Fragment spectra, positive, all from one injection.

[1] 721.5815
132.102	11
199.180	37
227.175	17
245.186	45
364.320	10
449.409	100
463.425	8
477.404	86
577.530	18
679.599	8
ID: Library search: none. Candidate ion formulas, none certain: C39H82N2O7P+ (94% of fragment height). Fragments with one fitting formula: 132.102 C6H14NO2+. Retention time: 16.7 min.

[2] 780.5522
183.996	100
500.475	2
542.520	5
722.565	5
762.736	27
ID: Tentative composition C44H79NO8P+. Retention time: 16.7 min.

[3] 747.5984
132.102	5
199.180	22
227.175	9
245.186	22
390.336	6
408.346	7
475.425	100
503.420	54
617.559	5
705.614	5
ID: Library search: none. Candidate ion formulas, none certain: C41H84N2O7P+ (96% of fragment height). Top candidate: [M+H]+ of C41H83N2O7P. Under C41H84N2O7P+: peaks explained: 617.559 C39H73N2O3+, 503.420 C29H60O4P+, 475.425 C28H60O3P+, 408.346 C25H46NO3+, 390.336 C25H44NO2+, 245.186 C12H25N2O3+, 227.175 C12H23N2O2+, 199.180 C11H23N2O+, 132.102 C6H14NO2+. Retention time: 16.7 min.

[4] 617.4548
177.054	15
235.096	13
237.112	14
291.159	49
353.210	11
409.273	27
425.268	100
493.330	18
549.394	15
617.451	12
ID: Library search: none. Candidate ion formulas, none certain: C41H61O4+ (100% of fragment height). Top candidate: [M+H]+ of C41H60O4. Under C41H61O4+: assigned ions: 549.394 C36H53O4+, 493.330 C32H45O4+, 425.268 C27H37O4+, 409.273 C27H37O3+, 353.210 C23H29O3+, 291.159 C17H23O4+, 237.112 C13H17O4+, 235.096 C13H15O4+, 177.054 C10H9O3+. Precursor loses C5H8 to 549.394. Retention time: 16.7 min.

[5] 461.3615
95.085	6	C7H11+
97.101	4
109.100	8	C8H13+
121.064	36	C8H9O+
122.068	7
123.117	4
138.091	18
149.023	100	C8H5O3+
443.353	5	C29H47O3+
443.429	5
ID: Ion C29H49O4+, likely [M+H]+ of C29H48O4; structure open. Retention time: 16.7 min.

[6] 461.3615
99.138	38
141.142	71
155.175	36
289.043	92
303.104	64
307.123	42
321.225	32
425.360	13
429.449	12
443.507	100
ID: Composition C29H49O4+; not identified further. This scan alone may not settle the call. Much of the strong signal is not assigned to this ion. Retention time: 16.8 min.

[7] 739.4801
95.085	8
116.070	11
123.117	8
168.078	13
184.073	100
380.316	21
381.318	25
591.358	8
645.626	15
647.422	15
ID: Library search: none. No confident formula. Fragments with one fitting formula: 123.117 C9H15+, 116.070 C5H10NO2+, 95.085 C7H11+. Retention time: 16.9 min.

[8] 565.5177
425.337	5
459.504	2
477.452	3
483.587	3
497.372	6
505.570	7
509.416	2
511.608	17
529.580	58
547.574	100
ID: Composition C36H69O4+; not identified further. This scan alone may not settle the call. Much of the strong signal is not assigned to this ion. Retention time: 16.9 min.

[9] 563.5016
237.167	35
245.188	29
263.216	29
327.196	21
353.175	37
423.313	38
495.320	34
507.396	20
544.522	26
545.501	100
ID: Composition C36H67O4+; not identified further. This scan alone may not settle the call. Much of the strong signal is not assigned to this ion. Retention time: 16.9 min.

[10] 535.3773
221.081	8	C12H13O4+
277.143	25	C16H21O4+
285.148	7	C18H21O3+
341.211	18	C22H29O3+
343.190	100	C21H27O4+
399.253	8	C25H35O4+
411.253	17	C26H35O4+
423.172	6
467.315	11	C30H43O4+
479.234	26
ID: Tentative composition C35H51O4+. Likely class: Prenol lipids. Retention time: 16.9 min.

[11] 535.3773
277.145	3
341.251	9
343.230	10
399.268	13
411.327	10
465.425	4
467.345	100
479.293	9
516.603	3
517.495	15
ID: Tentative composition C35H51O4+. This scan alone may not settle the call. Much of the strong signal is not assigned to this ion. Retention time: 16.9 min.

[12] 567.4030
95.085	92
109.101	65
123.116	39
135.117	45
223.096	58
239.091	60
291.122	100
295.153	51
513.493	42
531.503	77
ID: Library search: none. No confident formula. Fragments with one fitting formula: 135.117 C10H15+, 123.116 C9H15+, 109.101 C8H13+, 95.085 C7H11+. Retention time: 17.0 min.

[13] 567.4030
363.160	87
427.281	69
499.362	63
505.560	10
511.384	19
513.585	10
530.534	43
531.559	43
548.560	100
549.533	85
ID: Composition C36H55O5+; not identified further. This scan alone may not settle the call. Much of the strong signal is not assigned to this ion. Retention time: 17.0 min.

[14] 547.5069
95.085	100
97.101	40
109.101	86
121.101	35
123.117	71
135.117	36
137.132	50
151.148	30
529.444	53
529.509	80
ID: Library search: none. No confident formula. Fragments with one fitting formula: 151.148 C11H19+, 137.132 C10H17+, 135.117 C10H15+, 123.117 C9H15+, 121.101 C9H13+, 109.101 C8H13+, 97.101 C7H13+, 95.085 C7H11+. Retention time: 17.0 min.

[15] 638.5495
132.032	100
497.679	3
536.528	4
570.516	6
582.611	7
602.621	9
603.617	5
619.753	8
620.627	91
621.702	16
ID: Likely inorganic or metal-containing ion. Retention time: 17.0 min.

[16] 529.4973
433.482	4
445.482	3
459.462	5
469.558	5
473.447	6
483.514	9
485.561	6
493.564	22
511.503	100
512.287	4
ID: Tentative composition C36H65O2+. This scan alone may not settle the call. Much of the strong signal is not assigned to this ion. Retention time: 17.0 min.

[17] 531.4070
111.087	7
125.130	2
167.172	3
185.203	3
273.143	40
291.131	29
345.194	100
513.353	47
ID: Tentative composition C30H59O5S+. This scan alone may not settle the call. Much of the strong signal is not assigned to this ion. Retention time: 17.0 min.

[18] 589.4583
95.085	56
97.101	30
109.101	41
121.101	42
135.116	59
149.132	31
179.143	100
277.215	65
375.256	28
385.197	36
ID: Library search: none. Candidate ion formulas, none certain: C40H61O3+ (90% of fragment height). Fragments with one fitting formula: 149.132 C11H17+, 135.116 C10H15+, 121.101 C9H13+, 109.101 C8H13+, 97.101 C7H13+, 95.085 C7H11+. Retention time: 17.1 min.

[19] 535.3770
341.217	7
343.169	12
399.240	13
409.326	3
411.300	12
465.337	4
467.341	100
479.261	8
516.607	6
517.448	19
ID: Tentative composition C35H51O4+. This scan alone may not settle the call. Much of the strong signal is not assigned to this ion. Retention time: 17.1 min.

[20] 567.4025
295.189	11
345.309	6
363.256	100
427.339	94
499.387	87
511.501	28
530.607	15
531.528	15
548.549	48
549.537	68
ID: Composition C36H55O5+; not identified further. This scan alone may not settle the call. Retention time: 17.1 min.

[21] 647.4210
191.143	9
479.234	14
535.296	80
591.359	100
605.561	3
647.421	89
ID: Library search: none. Candidate ion formulas, none certain: C31H59N4O10+ (88% of fragment height). Precursor loses C4H8 to 591.359. Retention time: 17.1 min.

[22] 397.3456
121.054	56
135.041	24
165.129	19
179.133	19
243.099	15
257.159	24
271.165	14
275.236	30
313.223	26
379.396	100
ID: Composition C28H45O+; not identified further. This scan alone may not settle the call. Much of the strong signal is not assigned to this ion. Retention time: 17.2 min.

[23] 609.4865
111.044	5	C6H7O2+
163.112	5	C11H15O+
165.091	100	C10H13O2+
181.122	30	C11H17O2+
203.106	12	C13H15O2+
205.122	4
217.122	16	C14H17O2+
427.356	13	C29H47O2+
497.273	5
553.335	4
ID: Tentative composition C40H65O4+. Retention time: 17.2 min.

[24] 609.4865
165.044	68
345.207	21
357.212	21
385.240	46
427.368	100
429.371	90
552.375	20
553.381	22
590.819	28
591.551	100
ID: Tentative composition C40H65O4+. This scan alone may not settle the call. Much of the strong signal is not assigned to this ion. Retention time: 17.2 min.

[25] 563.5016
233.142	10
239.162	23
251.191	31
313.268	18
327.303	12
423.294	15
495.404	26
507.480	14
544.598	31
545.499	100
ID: Tentative composition C36H67O4+. Retention time: 17.3 min.

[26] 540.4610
120.081	4	C8H10N+
126.091	13	C7H12NO+
138.091	56	C8H12NO+
139.075	11	C8H11O2+
156.102	48	C8H14NO2+
174.112	24	C8H16NO3+
384.383	4	C24H50NO2+
504.440	5	C32H58NO3+
522.450	51	C32H60NO4+
540.462	100	C32H62NO5+ precursor
ID: Probably Cer 32:2;O4, C32H61NO5, as [M+H]+. Retention time: 17.3 min.

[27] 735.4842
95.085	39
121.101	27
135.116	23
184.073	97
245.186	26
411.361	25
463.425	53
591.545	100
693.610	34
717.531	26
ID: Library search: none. No confident formula. Fragments with one fitting formula: 135.116 C10H15+, 121.101 C9H13+, 95.085 C7H11+. Retention time: 17.3 min.

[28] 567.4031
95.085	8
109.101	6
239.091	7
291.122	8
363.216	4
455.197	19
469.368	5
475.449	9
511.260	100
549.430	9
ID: Ion C36H55O5+, likely [M+H]+ of C36H54O5; structure open. Retention time: 17.3 min.

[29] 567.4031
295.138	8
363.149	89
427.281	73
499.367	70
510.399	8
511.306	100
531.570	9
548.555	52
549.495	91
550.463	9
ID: Composition C36H55O5+; not identified further. This scan alone may not settle the call. Much of the strong signal is not assigned to this ion. Retention time: 17.3 min.

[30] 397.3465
95.085	19	C7H11+
97.064	21	C6H9O+
97.101	13	C7H13+
109.064	24	C7H9O+
109.101	17	C8H13+
111.116	8	C8H15+
121.064	100	C8H9O+
123.117	12	C9H15+
147.080	12	C10H11O+
341.341	10
ID: Tentative composition C28H45O+. This scan alone may not settle the call. Retention time: 17.3 min.

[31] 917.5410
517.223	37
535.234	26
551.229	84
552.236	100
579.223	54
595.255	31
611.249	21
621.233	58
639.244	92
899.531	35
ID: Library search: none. No confident formula. Precursor loses H2O to 899.531. Retention time: 17.3 min.

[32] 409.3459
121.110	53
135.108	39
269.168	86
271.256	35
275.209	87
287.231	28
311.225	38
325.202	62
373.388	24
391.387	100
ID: Composition C29H45O+; not identified further. This scan alone may not settle the call. Much of the strong signal is not assigned to this ion. Retention time: 17.3 min.

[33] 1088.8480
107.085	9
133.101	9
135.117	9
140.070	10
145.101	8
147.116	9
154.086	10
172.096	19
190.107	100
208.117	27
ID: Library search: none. No confident formula. Fragments with one fitting formula: 172.096 C8H14NO3+, 154.086 C8H12NO2+, 147.116 C11H15+, 145.101 C11H13+, 140.070 C7H10NO2+, 135.117 C10H15+, 133.101 C10H13+, 107.085 C8H11+. Retention time: 17.4 min.

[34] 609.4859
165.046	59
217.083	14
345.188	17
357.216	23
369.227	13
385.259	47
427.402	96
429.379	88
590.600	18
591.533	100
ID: Tentative composition C40H65O4+. This scan alone may not settle the call. Much of the strong signal is not assigned to this ion. Retention time: 17.4 min.

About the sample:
Source given for the study: soil microbial community
Mass spectrometer: LTQ Orbitrap Velos Pro
Method: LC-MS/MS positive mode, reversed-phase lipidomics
Time: 10 min after wet-up
Treatment: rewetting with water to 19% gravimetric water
Material: arid grassland soil
Study: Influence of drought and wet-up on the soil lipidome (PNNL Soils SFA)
